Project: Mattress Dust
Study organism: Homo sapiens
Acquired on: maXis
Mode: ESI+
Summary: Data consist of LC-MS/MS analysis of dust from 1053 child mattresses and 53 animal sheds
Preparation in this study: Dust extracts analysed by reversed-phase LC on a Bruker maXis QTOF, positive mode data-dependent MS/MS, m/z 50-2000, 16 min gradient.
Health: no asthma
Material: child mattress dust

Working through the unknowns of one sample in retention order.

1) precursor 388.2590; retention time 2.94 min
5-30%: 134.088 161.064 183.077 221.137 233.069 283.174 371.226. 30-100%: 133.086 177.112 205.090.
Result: Composition C16H38NO9+; not identified further. Class: Organooxygen compounds.
Peak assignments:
  283.174 C12H27O7+ loss of C4H11NO2
  371.226 C16H35O9+ loss of NH3

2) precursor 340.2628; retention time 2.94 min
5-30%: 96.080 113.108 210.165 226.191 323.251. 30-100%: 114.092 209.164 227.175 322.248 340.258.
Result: [M+H]+ of C18H33N3O3; a weak lead is O=C1CCCCCNC(=O)CCCCCNC(=O)CCCCCN1 or something close to it.
Peak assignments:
  96.080 C6H10N+
  113.108 C6H13N2+
  114.092 C6H12NO+
  209.164 C12H21N2O+ loss of C6H13NO2
  226.191 C12H24N3O+ loss of C6H10O2
  227.175 C12H23N2O2+ loss of C6H11NO
  322.248 C18H32N3O2+ loss of H2O
  340.258 C18H34N3O3+ precursor
Possible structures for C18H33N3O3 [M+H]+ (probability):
  O=C1CCCCCNC(=O)CCCCCNC(=O)CCCCCN1: 43%
  not listed: 57%

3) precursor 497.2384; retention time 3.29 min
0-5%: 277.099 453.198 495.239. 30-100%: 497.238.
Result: Ion formula probably C20H42KO11+. Another ion of the same compound would help confirm this.

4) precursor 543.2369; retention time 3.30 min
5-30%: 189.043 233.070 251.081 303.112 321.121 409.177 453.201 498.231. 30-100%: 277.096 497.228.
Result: Losses from the precursor: CH2O2 to 497.228. Formula candidates: C28H35N2O9+ 0.23; C25H39N2O9S+ 0.20. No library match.

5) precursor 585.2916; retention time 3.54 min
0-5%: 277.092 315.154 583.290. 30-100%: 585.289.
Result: [M+K]+ of C24H50O13; best candidate, uncertain: dodecaethylene glycol, OCCOCCOCCOCCOCCOCCOCCOCCOCCOCCOCCOCCO. Another ion of the same compound would help confirm this.
Peak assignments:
  277.092 C11H17O8+
  585.289 C24H50KO13+ precursor

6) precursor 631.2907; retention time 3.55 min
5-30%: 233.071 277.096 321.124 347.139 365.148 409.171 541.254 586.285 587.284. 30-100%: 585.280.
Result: Losses from the precursor: CH2O2 to 585.280. Formula candidates: C25H47N2O16+ 0.22. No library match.

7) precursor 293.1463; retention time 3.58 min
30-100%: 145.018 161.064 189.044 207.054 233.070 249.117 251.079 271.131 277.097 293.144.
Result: Reads as calcium adduct ion (CaC15H25O3+).

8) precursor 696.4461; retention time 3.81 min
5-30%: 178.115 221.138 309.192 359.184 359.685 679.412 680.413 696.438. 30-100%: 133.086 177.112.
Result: [M+NH4]+ of C30H62O16; best candidate, uncertain: HO-PEG15-OH, OCCOCCOCCOCCOCCOCCOCCOCCOCCOCCOCCOCCOCCOCCOCCO.
Peak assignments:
  221.138 C10H21O5+
  309.192 C14H29O7+
  359.184 C21H27O5+
  679.412 C30H63O16+ loss of NH3
  696.438 C30H66NO16+ precursor
Possible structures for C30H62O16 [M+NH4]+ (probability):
  HO-PEG15-OH, OCCOCCOCCOCCOCCOCCOCCOCCOCCOCCOCCOCCOCCOCCOCCO: 69%
  not listed: 31%
